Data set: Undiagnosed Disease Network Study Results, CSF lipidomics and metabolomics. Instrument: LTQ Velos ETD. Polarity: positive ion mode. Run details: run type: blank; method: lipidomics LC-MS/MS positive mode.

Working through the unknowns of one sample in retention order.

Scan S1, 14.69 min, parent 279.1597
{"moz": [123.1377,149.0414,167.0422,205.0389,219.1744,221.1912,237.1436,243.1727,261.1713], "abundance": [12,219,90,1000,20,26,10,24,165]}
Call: The ion is C16H23O4+. This scan alone may not settle the call. Some main peaks are unassigned, so the spectrum may be mixed.

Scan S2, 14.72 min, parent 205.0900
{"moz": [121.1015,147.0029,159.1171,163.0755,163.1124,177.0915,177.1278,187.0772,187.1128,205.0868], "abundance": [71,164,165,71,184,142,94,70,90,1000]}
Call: Formula: undetermined. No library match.

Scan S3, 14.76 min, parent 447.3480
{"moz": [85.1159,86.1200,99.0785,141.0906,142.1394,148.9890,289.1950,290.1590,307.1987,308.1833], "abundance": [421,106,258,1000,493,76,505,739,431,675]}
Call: Best ion formula, uncertain: C28H47O4+. Some main peaks are unassigned, so the spectrum may be mixed.

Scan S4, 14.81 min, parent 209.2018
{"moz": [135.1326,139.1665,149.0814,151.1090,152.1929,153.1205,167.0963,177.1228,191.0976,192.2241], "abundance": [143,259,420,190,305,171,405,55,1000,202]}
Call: Reads as siloxane background ion. This scan alone may not settle the call. (p = 0.92)

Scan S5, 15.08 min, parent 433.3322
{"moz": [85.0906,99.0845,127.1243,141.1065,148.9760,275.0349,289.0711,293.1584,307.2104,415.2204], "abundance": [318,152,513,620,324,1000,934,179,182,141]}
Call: Best ion formula, uncertain: C27H45O4+. This scan alone may not settle the call. Some main peaks are unassigned, so the spectrum may be mixed.

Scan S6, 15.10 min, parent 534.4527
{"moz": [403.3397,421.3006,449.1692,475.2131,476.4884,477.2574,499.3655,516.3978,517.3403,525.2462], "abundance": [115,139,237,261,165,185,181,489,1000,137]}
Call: Best ion formula, uncertain: C33H60NO4+. This scan alone may not settle the call. Some main peaks are unassigned, so the spectrum may be mixed.

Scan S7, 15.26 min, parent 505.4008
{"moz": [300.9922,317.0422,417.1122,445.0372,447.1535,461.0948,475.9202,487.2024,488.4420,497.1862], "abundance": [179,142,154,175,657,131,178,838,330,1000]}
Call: Best ion formula, uncertain: C30H53N2O4+. This scan alone may not settle the call. Some main peaks are unassigned, so the spectrum may be mixed.

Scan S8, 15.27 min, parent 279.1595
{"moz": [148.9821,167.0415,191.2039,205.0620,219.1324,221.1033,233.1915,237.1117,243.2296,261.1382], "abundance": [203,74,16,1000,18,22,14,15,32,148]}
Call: The ion is C16H23O4+. This scan alone may not settle the call. Some main peaks are unassigned, so the spectrum may be mixed.

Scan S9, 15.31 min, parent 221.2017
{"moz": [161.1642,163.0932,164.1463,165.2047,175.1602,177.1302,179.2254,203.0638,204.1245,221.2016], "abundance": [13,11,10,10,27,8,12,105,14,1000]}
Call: Losses from the precursor: C2H6O to 175.1602. Formula: undetermined. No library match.

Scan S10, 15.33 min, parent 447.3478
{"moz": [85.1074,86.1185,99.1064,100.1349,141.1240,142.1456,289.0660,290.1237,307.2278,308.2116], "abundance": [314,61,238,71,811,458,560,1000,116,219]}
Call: Best ion formula, uncertain: C28H47O4+. This scan alone may not settle the call. Some main peaks are unassigned, so the spectrum may be mixed.

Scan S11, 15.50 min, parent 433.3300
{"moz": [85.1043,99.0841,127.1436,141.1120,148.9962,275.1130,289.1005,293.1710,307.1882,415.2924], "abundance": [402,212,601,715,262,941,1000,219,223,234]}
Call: Best ion formula, uncertain: C27H45O4+. This scan alone may not settle the call. Some main peaks are unassigned, so the spectrum may be mixed.

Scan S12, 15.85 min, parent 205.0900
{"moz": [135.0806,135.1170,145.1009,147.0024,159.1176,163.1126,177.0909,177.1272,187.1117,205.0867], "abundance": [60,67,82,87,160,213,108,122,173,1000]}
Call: Formula: undetermined. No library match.

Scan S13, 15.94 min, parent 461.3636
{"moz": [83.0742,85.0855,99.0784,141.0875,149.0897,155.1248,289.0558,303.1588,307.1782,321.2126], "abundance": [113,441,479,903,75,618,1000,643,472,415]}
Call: The ion is C29H49O4+. This scan alone may not settle the call. Some main peaks are unassigned, so the spectrum may be mixed.

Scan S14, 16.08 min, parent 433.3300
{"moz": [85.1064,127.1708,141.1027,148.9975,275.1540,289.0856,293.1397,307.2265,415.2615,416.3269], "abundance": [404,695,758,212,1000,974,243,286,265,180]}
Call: Best ion formula, uncertain: C27H45O4+. This scan alone may not settle the call. Some main peaks are unassigned, so the spectrum may be mixed.

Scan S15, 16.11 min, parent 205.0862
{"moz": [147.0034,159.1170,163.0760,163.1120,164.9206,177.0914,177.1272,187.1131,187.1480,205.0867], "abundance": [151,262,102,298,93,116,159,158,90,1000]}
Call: Best ion formula, uncertain: C12H13O3+. This scan alone may not settle the call.

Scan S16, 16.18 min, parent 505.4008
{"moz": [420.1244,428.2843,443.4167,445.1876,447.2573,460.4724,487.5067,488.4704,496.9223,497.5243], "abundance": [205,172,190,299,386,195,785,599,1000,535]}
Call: Best ion formula, uncertain: C30H53N2O4+. This scan alone may not settle the call. Some main peaks are unassigned, so the spectrum may be mixed.

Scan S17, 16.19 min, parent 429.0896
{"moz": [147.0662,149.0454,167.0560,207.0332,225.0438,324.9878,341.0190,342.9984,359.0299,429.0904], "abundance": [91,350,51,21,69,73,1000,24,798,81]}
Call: Reads as siloxane background ion. (p = 0.95)

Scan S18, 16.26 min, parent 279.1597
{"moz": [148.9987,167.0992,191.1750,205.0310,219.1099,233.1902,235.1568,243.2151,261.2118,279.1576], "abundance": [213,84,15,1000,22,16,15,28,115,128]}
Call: The ion is C16H23O4+. This scan alone may not settle the call. Some main peaks are unassigned, so the spectrum may be mixed.

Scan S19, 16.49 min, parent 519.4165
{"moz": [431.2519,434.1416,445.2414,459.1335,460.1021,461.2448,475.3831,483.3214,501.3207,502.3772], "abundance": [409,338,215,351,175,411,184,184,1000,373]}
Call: Best ion formula, uncertain: C31H55N2O4+. This scan alone may not settle the call.

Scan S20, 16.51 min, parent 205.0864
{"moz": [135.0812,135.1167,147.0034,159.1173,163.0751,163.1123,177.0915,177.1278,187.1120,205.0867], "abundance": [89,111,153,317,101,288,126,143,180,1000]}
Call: Best ion formula, uncertain: C12H13O3+. This scan alone may not settle the call.

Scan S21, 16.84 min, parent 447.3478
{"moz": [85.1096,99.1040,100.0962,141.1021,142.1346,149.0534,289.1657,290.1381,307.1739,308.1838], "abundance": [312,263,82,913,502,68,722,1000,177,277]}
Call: Best ion formula, uncertain: C28H47O4+. This scan alone may not settle the call. Some main peaks are unassigned, so the spectrum may be mixed.

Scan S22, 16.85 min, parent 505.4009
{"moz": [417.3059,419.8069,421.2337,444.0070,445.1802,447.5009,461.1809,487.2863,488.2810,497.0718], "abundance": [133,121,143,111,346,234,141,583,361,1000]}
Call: Best ion formula, uncertain: C30H53N2O4+. This scan alone may not settle the call. Some main peaks are unassigned, so the spectrum may be mixed.

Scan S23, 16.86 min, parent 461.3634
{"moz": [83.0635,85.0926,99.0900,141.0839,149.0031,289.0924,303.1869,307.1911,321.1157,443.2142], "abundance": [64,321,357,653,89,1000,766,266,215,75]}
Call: Best ion formula, uncertain: C29H49O4+. This scan alone may not settle the call. Some main peaks are unassigned, so the spectrum may be mixed.

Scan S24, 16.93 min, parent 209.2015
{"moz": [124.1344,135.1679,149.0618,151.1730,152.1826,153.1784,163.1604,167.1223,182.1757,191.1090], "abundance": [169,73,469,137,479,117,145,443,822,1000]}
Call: The ion is C13H25N2+. This scan alone may not settle the call.

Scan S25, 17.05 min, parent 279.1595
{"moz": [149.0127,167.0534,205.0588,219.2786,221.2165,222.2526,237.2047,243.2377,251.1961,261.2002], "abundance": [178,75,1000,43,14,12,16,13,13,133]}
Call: Best ion formula, uncertain: C16H23O4+. This scan alone may not settle the call. Some main peaks are unassigned, so the spectrum may be mixed.

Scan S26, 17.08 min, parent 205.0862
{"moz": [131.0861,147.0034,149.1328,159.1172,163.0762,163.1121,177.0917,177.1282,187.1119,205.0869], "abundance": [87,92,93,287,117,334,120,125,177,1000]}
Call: Best ion formula, uncertain: C12H13O3+. This scan alone may not settle the call.

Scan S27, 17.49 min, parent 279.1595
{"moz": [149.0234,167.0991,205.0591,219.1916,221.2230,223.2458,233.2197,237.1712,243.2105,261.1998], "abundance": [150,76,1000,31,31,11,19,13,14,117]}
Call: The ion is C16H23O4+. This scan alone may not settle the call. Some main peaks are unassigned, so the spectrum may be mixed.

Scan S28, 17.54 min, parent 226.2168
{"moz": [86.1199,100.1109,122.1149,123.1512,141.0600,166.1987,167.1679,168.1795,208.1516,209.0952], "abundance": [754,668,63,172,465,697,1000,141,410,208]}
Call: Best ion formula, uncertain: C14H28NO+.

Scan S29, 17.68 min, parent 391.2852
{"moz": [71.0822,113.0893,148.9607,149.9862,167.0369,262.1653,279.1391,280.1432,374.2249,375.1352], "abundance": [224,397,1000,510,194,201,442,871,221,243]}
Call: Best ion formula, uncertain: C24H39O4+. This scan alone may not settle the call. Some main peaks are unassigned, so the spectrum may be mixed.

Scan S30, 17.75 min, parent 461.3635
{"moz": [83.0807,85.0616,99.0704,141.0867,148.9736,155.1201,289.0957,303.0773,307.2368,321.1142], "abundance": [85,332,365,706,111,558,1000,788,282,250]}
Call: Best ion formula, uncertain: C29H49O4+. This scan alone may not settle the call. Some main peaks are unassigned, so the spectrum may be mixed.
